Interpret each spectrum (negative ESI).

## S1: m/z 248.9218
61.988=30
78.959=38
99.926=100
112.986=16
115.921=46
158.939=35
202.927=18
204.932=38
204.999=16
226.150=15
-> Reads as inorganic or metal-containing ion. Estimated probability 0.80. Retention 8.7 min. Energy setting: 57.

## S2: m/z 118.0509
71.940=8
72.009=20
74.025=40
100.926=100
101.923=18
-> Neutral losses: C2H6O to 72.009. Retention 8.2 min. Energy setting: 57.

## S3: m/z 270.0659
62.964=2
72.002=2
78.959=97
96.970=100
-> Formula candidates: C8H18NO5P2-, score 0.28. Retention 8.5 min. Energy setting: 57.

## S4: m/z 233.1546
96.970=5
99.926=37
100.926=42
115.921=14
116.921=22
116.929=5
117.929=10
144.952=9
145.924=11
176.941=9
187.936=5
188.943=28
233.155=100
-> Reads as inorganic or metal-containing ion. Estimated probability 0.80. The spectrum may be mixed. Retention 8.6 min. Energy setting: 57.

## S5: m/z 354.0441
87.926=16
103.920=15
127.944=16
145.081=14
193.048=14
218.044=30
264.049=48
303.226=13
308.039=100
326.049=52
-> Neutral losses: CO to 326.049, CH2O2 to 308.039. Retention 6.8 min. Energy setting: 57.

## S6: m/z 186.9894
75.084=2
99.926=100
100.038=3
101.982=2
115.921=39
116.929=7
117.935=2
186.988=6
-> Reads as inorganic or metal-containing ion. Estimated probability 0.65. Retention 8.8 min. Energy setting: 57.

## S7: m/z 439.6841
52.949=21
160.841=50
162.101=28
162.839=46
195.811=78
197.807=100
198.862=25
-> Reads as inorganic or metal-containing ion. Estimated probability 0.80. Retention 6.8 min. Energy setting: 57.

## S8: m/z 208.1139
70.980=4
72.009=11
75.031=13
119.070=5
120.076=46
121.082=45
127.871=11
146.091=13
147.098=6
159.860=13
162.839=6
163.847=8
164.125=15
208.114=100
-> Neutral losses: CO2 to 164.125. Retention 6.8 min. Energy setting: 57.

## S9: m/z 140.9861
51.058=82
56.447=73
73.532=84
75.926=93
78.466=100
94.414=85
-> Ion formula probably C2H5O5S-. Another ion of the same compound would help confirm this. Some main peaks are unassigned, so the spectrum may be mixed. Retention 8.1 min. Energy setting: 57.

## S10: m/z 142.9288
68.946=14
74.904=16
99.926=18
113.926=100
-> Reads as inorganic or metal-containing ion. Estimated probability 0.65. Retention 6.8 min. Energy setting: 57.

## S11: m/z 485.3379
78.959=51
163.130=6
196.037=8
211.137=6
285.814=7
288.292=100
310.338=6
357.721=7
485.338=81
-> Formula candidates: C22H50N2O7P-, score 0.09. Retention 5.7 min. Energy setting: 57.

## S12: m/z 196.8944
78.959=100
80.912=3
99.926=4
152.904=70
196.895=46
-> Reads as inorganic or metal-containing ion. This scan alone may not settle the call. Estimated probability 0.78. Retention 8.3 min. Energy setting: 57.

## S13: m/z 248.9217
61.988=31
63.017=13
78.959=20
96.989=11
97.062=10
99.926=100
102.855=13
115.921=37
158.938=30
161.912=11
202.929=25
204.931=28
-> Reads as inorganic or metal-containing ion. Estimated probability 0.80. Retention 9.1 min. Energy setting: 57.

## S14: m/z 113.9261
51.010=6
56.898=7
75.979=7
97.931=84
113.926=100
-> Reads as inorganic or metal-containing ion. Estimated probability 0.65. Retention 6.9 min. Energy setting: 57.

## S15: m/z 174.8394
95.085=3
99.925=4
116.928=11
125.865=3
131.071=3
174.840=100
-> Reads as inorganic or metal-containing ion. Estimated probability 0.65. Retention 6.7 min. Energy setting: 57.

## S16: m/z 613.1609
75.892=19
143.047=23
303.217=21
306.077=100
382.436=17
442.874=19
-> Ion formula probably C28H29N4O10S-. Estimated probability 0.55. Retention 9.1 min. Energy setting: 57.

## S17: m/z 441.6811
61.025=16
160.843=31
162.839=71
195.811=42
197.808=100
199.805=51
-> Reads as inorganic or metal-containing ion. Estimated probability 0.80. Retention 6.8 min. Energy setting: 57.

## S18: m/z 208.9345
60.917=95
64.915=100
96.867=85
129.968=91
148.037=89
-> Reads as inorganic or metal-containing ion. Estimated probability 0.65. Retention 7.6 min. Energy setting: 57.

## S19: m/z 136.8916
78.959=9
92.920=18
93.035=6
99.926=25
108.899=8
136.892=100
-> Reads as inorganic or metal-containing ion. Estimated probability 0.80. The spectrum may be mixed. Retention 7.2 min. Energy setting: 57.

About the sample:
MS platform: Thermo Q Exactive HF hybrid Orbitrap
This injection: run type: blank
Title: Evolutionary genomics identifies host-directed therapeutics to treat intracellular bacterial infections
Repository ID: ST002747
